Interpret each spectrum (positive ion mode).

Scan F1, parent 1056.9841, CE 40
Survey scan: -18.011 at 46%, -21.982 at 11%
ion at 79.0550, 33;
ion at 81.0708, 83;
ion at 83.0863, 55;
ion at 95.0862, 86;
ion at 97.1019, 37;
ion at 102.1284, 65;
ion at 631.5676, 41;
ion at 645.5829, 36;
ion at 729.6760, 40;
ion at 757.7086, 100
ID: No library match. No formula scored well. Fragments with one fitting formula: 102.1284 C6H16N+, 97.1019 C7H13+, 95.0862 C7H11+, 83.0863 C6H11+, 81.0708 C6H9+, 79.0550 C6H7+. RT = 12.2 min

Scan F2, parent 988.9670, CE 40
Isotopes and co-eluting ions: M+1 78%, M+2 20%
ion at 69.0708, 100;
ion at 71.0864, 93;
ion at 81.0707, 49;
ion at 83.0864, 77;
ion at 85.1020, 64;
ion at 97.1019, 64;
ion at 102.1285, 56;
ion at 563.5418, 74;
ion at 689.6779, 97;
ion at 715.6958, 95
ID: Tentative composition C64H126NO5+. Estimated probability 0.50. RT = 12.2 min.
Fragment ions: m/z 563.5418 C37H71O3+; m/z 97.1019 C7H13+; m/z 85.1020 C6H13+; m/z 83.0864 C6H11+; m/z 81.0707 C6H9+; m/z 71.0864 C5H11+; m/z 69.0708 C5H9+

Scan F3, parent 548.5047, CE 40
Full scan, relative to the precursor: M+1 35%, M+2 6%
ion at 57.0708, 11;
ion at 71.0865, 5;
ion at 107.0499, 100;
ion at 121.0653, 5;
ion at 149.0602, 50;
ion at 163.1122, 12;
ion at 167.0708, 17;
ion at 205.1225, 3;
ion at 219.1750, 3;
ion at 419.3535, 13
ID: Likely Irganox 1076, CCCCCCCCCCCCCCCCCCOC(=O)CCc1cc(C(C)(C)C)c(O)c(C(C)(C)C)c1 or a close isomer (C35H62O3, [M+NH4]+). Class: Fatty Acyls. Estimated probability 0.83. RT = 12.2 min.
Fragment ions: m/z 419.3535 C27H47O3+ (C8H19N lost); m/z 167.0708 C9H11O3+; m/z 163.1122 C11H15O+; m/z 149.0602 C9H9O2+; m/z 121.0653 C8H9O+; m/z 107.0499 C7H7O+; m/z 71.0865 C5H11+; m/z 57.0708 C4H9+
Possible structures for C35H62O3 [M+NH4]+ (probability): Irganox 1076, CCCCCCCCCCCCCCCCCCOC(=O)CCc1cc(C(C)(C)C)c(O)c(C(C)(C)C)c1 (0.83); not listed (0.17)

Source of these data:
Organism or sample type: Homo sapiens; Rickettsia parkeri
Acquired on: Thermo Q Exactive HF hybrid Orbitrap
Time: 4 days
Strain: A549
Material: A549 cells
Treatment: Rickettsia parkeri infection
Data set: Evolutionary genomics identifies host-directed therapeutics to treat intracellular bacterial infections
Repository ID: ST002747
